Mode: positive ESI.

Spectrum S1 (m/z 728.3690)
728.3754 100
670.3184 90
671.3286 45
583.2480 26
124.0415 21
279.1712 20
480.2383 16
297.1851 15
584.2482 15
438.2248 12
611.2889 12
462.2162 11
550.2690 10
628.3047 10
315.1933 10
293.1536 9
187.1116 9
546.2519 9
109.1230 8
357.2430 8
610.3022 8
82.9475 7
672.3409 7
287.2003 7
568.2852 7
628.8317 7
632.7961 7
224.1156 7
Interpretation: Formula candidates: C36H58NO12S+ 0.13. Elutes at 6.5 min.

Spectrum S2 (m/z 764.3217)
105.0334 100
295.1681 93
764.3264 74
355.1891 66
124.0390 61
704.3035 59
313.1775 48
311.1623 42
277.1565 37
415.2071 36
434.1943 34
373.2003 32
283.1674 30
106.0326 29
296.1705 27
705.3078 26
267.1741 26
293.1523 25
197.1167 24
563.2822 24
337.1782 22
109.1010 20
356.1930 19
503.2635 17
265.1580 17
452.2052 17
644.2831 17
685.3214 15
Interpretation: Precursor loses C2H4O2 to 704.3035. Ion formula probably C41H50NO13+. Confidence 0.75. Elutes at 6.5 min.

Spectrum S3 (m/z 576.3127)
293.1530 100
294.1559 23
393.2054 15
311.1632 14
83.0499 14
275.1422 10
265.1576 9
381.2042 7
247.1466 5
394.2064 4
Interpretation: [M+NH4]+ of C31H42O9; a weak lead is CC=C(C)C(=O)OCC1(C)C2C3C=C(COC(C)=O)CC4(O)C(=O)C(C)=CC4C3(O)C(C)CC21OC(=O)C(C)C or something close to it. Class: Prenol lipids. Confidence 0.51. Elutes at 6.4 min.
Ranked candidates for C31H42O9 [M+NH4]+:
- CC=C(C)C(=O)OCC1(C)C2C3C=C(COC(C)=O)CC4(O)C(=O)C(C)=CC4C3(O)C(C)CC21OC(=O)C(C)C: 0.18
- CC=C(C)C(=O)OC12CC(C)C3(O)C(C=C(COC(C)=O)CC4(O)C(=O)C(C)=CC43)C1C2(C)COC(=O)C(C)C: 0.11
- not listed: 0.71

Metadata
MS platform: Maxis II q-TOF
Preparation in this study: Plant extracts analysed on a Maxis II q-TOF with MS2 acquisition; solvent blanks and pooled QC injections interspersed.
Run type: pooled QC
Data set: Various plant parts
Repository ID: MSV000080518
